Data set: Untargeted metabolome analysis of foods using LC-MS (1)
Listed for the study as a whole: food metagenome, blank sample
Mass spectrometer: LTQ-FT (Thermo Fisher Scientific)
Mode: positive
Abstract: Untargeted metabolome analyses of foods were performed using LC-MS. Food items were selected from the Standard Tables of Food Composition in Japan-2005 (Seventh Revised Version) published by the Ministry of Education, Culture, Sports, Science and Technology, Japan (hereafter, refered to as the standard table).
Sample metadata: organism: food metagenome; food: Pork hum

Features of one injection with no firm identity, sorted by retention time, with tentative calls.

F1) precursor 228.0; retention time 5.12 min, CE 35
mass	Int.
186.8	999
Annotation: Likely inorganic or metal-containing ion. Confidence 0.65.

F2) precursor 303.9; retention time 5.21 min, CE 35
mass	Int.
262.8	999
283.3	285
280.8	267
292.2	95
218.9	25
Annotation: Likely inorganic or metal-containing ion. Confidence 0.65.

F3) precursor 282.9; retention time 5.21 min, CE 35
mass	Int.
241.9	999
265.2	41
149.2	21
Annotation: Likely inorganic or metal-containing ion. Confidence 0.65.

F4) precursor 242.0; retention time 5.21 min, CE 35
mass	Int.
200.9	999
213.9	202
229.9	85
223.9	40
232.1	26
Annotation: Likely inorganic or metal-containing ion. Confidence 0.65.

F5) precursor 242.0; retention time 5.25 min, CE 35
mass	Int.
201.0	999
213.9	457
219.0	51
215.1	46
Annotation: Likely inorganic or metal-containing ion. Confidence 0.65.

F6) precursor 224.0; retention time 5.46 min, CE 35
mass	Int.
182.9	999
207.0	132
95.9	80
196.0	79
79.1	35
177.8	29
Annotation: Likely inorganic or metal-containing ion. Confidence 0.65.

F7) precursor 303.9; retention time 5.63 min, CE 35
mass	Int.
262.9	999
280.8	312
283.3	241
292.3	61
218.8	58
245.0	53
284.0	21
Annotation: Likely inorganic or metal-containing ion. Confidence 0.65.

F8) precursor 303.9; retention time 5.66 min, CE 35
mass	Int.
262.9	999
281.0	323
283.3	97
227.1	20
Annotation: Likely inorganic or metal-containing ion. Confidence 0.65.

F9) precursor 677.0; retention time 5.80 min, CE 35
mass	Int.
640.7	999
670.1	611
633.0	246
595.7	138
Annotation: Likely inorganic or metal-containing ion. Confidence 0.65.

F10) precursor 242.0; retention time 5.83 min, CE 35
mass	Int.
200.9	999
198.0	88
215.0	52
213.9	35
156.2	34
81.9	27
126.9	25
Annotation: Likely inorganic or metal-containing ion. Confidence 0.65.

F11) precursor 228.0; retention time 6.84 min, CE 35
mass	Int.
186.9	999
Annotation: Likely inorganic or metal-containing ion. Confidence 0.65. The spectrum may be mixed.

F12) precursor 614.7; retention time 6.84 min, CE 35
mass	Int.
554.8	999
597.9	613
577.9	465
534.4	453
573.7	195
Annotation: Likely inorganic or metal-containing ion. Confidence 0.65.

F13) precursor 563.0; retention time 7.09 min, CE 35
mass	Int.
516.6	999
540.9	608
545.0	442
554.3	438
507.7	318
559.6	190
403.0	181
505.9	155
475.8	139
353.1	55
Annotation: Likely inorganic or metal-containing ion. Confidence 0.65.

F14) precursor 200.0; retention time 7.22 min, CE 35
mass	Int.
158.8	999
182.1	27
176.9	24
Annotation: Likely inorganic or metal-containing ion. Confidence 0.65. The spectrum may be mixed.

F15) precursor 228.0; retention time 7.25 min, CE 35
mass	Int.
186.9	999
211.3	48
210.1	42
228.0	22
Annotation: Likely inorganic or metal-containing ion. Confidence 0.65.

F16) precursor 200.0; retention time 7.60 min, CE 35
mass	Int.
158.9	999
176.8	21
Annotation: Likely inorganic or metal-containing ion. Confidence 0.65.

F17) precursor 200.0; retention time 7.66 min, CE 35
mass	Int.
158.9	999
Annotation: Likely inorganic or metal-containing ion. Confidence 0.65.

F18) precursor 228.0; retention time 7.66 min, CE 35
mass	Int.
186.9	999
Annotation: Likely inorganic or metal-containing ion. Confidence 0.65. The spectrum may be mixed.

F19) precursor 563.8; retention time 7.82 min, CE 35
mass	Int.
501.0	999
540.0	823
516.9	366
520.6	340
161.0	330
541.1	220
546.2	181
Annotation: Likely inorganic or metal-containing ion. Confidence 0.65.

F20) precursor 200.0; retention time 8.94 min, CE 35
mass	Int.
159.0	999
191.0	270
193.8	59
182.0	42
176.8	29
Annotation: Likely inorganic or metal-containing ion. Confidence 0.65. The spectrum may be mixed.

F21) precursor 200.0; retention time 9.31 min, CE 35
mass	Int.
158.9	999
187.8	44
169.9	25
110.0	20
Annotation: Likely inorganic or metal-containing ion. Confidence 0.65.

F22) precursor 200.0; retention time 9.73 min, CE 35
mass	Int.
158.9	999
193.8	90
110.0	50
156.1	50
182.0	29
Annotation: Likely inorganic or metal-containing ion. Confidence 0.65.

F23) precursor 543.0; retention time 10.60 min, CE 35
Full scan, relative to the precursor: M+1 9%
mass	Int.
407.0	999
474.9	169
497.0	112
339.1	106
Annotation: Likely inorganic or metal-containing ion. Confidence 0.65.

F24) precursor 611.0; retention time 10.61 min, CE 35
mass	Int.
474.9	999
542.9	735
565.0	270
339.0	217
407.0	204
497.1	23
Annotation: Likely inorganic or metal-containing ion. This scan alone may not settle the call. Confidence 0.78. The spectrum may be mixed.

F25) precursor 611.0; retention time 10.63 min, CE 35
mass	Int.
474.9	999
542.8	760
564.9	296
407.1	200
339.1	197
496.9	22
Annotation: Likely inorganic or metal-containing ion. Confidence 0.65.

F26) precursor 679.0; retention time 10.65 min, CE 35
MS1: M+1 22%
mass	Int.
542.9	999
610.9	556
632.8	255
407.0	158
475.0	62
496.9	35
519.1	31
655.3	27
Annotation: Likely inorganic or metal-containing ion. Confidence 0.65.

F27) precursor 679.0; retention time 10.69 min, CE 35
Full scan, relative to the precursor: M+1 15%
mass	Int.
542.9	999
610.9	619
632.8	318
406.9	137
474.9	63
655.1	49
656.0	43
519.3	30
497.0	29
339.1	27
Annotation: Likely inorganic or metal-containing ion. Confidence 0.65.

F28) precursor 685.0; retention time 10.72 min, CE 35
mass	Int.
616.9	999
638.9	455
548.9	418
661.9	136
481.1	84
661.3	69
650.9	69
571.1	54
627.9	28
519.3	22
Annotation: Likely inorganic or metal-containing ion. Confidence 0.65.

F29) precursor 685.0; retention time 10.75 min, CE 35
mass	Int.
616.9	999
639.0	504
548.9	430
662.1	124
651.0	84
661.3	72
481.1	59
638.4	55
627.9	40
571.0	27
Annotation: Likely inorganic or metal-containing ion. Confidence 0.65.

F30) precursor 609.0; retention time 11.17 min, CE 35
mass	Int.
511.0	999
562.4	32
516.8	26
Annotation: Likely inorganic or metal-containing ion. Confidence 0.65. The spectrum may be mixed.

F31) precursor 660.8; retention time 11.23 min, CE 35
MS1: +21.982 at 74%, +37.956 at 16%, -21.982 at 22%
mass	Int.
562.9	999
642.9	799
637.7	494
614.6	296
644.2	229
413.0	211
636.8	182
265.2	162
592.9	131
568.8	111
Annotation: Likely inorganic or metal-containing ion. Confidence 0.65.

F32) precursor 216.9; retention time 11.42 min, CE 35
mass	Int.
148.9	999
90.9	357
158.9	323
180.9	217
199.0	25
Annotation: Likely inorganic or metal-containing ion. Confidence 0.65.

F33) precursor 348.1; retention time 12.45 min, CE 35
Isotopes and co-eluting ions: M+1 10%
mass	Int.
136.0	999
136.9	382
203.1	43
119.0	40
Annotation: Likely inorganic or metal-containing ion. Confidence 0.65.

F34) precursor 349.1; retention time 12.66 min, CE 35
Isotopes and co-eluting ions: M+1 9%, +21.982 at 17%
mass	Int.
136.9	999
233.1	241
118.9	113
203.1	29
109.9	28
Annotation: Likely inorganic or metal-containing ion. Confidence 0.65.
